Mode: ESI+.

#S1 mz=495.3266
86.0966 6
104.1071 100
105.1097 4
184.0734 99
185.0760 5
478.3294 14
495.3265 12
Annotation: Candidate ion formulas, none certain: C23H47N2O9+ 0.60. Top candidate: [M+H]+ of C23H46N2O9. If C23H47N2O9+: main product ions: 104.1071 C5H14NO+, 86.0966 C5H12N+. RT = 12.8 min

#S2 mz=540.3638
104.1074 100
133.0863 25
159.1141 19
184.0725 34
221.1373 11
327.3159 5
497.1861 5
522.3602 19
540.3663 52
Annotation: Tentatively the lipid LPC 18:0;O (C26H54NO8P, [M+H]+). Confidence 0.78. RT = 14.0 min.
Peak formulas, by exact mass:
- m/z 104.1074 C5H14NO+
- m/z 133.0863 C6H13O3+
- m/z 221.1373 C10H21O5+
- m/z 540.3663 precursor

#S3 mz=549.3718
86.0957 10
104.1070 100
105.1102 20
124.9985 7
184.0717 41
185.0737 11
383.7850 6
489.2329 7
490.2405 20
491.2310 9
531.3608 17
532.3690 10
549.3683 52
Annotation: Mass differences fit H2O to 531.3608. Small ions: 104.1070 C5H14NO+, 86.0957 C5H12N+. Possible markers: 104.1070 (choline). Candidate ion formulas, none certain: C31H53N2O4S+ 0.28. RT = 11.9 min

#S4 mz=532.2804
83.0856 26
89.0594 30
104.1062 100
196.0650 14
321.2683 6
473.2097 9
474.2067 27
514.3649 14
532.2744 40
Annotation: Small ions: 104.1062 C5H14NO+, 89.0594 C4H9O2+, 83.0856 C6H11+. Possible markers: 104.1062 (choline), 89.0594 (polyethylene glycol unit). Candidate ion formulas, none certain: C29H43NO6P+ 0.17. RT = 12.8 min

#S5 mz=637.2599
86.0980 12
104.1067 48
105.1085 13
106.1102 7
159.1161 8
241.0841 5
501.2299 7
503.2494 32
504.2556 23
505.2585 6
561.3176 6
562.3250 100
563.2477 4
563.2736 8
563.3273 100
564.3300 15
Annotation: Small ions: 159.1161 C12H15+, 104.1067 C5H14NO+. Possible markers: 104.1067 (choline). RT = 12.2 min

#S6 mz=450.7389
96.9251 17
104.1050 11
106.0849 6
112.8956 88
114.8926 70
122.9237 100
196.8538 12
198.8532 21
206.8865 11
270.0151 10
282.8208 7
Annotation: Likely inorganic or metal-containing ion. Confidence 0.80. RT = 11.3 min

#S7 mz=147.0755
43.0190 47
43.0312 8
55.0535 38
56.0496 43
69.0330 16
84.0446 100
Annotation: Ion C5H11N2O3+, likely [M+H]+ of C5H10N2O3; structure open. Confidence 0.74. RT = 12.9 min.
Candidates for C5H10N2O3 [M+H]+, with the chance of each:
- Glutamine, NC(=O)CCC(N)C(=O)O, p=0.37
- something else, p=0.63
Peak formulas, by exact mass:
- m/z 55.0535 C4H7+ (loss of CH4N2O3)
- m/z 56.0496 C3H6N+ (loss of C2H5NO3)
- m/z 69.0330 C4H5O+ (loss of CH6N2O2)
- m/z 84.0446 C4H6NO+ (loss of CH5NO2)

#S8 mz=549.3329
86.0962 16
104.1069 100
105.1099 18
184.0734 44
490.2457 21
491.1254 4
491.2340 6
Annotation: Small ions: 104.1069 C5H14NO+, 86.0962 C5H12N+. Possible markers: 104.1069 (choline). RT = 12.0 min

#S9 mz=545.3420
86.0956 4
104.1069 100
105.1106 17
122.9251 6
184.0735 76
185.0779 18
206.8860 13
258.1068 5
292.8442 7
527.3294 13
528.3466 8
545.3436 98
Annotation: Mass differences fit H2O to 527.3294. Small ions: 104.1069 C5H14NO+. Possible markers: 104.1069 (choline). RT = 11.6 min

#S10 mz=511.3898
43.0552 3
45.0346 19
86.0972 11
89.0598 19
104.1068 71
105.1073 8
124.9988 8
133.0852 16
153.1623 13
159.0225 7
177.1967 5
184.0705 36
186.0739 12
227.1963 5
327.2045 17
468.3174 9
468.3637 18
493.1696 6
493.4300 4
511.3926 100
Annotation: Small ions: 104.1068 C5H14NO+, 89.0598 C4H9O2+. Possible markers: 104.1068 (choline), 89.0598 (polyethylene glycol unit). RT = 12.9 min

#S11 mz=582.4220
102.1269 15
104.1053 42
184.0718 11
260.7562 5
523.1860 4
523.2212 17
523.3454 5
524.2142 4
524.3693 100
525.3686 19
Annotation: Small ions: 102.1269 C6H16N+. RT = 12.4 min

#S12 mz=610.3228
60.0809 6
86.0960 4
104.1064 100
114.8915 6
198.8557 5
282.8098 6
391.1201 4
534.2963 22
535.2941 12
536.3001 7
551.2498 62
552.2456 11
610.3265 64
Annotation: Probably LPC 22:4, C30H54NO7P, as [M+K]+. Confidence 0.73. RT = 11.8 min.
Peak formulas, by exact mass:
- m/z 60.0809 C3H10N+
- m/z 86.0960 C5H12N+
- m/z 104.1064 C5H14NO+
- m/z 534.2963 C24H50KNO7P+ (loss of C6H4)
- m/z 535.2941 C28H49KO5P+ (loss of C2H5NO2)
- m/z 551.2498 C27H45KO7P+ (loss of C3H9N)
- m/z 552.2456 C26H44KNO7P+ (loss of C4H10)
- m/z 610.3265 precursor

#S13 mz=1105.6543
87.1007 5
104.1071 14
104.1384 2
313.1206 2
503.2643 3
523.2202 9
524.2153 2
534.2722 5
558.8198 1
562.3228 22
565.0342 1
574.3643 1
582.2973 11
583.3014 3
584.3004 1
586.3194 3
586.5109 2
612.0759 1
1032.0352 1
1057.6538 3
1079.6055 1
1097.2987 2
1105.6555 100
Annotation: Mass differences fit CH4S to 1057.6538. Small ions: 104.1071 C5H14NO+. Possible markers: 104.1071 (choline). RT = 12.1 min

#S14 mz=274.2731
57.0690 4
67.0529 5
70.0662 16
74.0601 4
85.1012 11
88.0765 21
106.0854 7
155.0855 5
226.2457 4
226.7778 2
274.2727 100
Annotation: Composition C16H36NO2+; not identified further. RT = 12.2 min

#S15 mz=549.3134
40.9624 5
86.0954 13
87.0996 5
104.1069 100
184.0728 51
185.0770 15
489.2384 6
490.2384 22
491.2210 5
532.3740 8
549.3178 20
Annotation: Mass differences fit C3H9N to 490.2384. Small ions: 104.1069 C5H14NO+, 86.0954 C5H12N+. Possible markers: 104.1069 (choline). RT = 11.9 min

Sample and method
Sample origin: Homo sapiens
Acquired on: 6545 Q-TOF LC/MS
Dose: 10 uL injection
Project: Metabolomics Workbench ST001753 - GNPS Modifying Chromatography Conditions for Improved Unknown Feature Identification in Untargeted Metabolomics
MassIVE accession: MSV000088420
